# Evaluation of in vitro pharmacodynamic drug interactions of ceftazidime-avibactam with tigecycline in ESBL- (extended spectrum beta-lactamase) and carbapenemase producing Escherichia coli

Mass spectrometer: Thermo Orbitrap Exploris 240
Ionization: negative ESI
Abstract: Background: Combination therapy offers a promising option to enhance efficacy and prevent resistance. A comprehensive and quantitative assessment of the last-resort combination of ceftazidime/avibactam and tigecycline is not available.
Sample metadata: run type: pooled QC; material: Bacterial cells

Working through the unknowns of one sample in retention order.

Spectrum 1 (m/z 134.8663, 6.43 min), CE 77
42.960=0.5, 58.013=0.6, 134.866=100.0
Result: Reads as inorganic or metal-containing ion. A better scan would help confirm this.

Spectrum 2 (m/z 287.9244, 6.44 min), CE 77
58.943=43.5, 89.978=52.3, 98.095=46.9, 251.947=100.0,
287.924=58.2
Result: Reads as inorganic or metal-containing ion.

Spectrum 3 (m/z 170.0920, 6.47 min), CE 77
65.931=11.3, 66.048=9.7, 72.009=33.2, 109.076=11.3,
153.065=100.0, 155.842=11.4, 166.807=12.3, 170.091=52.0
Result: Mass differences fit NH3 to 153.065.

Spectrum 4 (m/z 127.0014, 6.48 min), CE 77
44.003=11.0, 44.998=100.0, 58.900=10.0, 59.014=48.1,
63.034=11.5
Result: Probably not a sample metabolite as such: salt cluster ion, C3H4O4Na-. A better scan would help confirm this.

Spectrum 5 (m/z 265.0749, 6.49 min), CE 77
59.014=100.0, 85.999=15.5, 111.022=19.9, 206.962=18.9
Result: Likely formula C10H18O6S ([M-H]-, ion C10H17O6S-). A better scan would help confirm this.
Assigned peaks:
59.014: C2H3O2-

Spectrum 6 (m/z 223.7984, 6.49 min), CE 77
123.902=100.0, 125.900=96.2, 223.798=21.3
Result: Reads as inorganic or metal-containing ion. A better scan would help confirm this.

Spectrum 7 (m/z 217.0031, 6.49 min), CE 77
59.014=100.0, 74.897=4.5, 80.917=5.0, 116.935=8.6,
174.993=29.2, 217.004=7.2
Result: Mass differences fit C2H2O to 174.993. Ranked ion formulas (unconfirmed): C4H11O6P2- (score 0.13, explains 68%).

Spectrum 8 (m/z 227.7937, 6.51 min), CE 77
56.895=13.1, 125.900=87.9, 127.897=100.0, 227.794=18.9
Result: Reads as inorganic or metal-containing ion. A better scan would help confirm this.

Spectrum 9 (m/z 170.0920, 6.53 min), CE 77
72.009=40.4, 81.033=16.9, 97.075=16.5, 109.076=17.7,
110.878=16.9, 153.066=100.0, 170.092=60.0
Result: Mass differences fit NH3 to 153.066.

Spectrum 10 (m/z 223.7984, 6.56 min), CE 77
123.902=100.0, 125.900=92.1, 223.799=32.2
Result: Reads as inorganic or metal-containing ion.

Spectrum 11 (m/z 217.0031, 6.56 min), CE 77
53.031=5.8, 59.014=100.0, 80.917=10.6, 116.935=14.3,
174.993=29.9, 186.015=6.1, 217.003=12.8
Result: Mass differences fit C2H2O to 174.993. Ranked ion formulas (unconfirmed): C4H11O6P2- (score 0.12, explains 56%).

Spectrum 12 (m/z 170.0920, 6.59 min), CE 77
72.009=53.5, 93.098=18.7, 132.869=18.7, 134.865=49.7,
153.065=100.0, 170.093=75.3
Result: Mass differences fit NH3 to 153.065.

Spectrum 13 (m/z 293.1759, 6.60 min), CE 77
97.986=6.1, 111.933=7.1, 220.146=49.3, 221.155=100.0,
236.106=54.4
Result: Ranked ion formulas (unconfirmed): C17H25O4- (score 0.89, explains 83%). If right, neutral C15H22O2, [M+CH3COO]-.

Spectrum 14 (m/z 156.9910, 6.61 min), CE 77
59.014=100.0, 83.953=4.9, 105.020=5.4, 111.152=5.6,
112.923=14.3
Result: Mass differences fit H3PO4 to 59.014.

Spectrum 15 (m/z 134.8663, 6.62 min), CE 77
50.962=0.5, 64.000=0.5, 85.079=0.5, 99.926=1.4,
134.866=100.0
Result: Reads as inorganic or metal-containing ion. A better scan would help confirm this.

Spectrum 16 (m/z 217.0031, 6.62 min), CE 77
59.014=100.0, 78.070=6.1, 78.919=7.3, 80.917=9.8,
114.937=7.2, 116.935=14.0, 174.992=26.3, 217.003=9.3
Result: Ion formula probably C4H9O8S-. Another ion of the same compound would help confirm this.
Assigned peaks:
59.014: C2H3O2-
174.992: C2H7O7S- loss of C2H2O
217.003: precursor
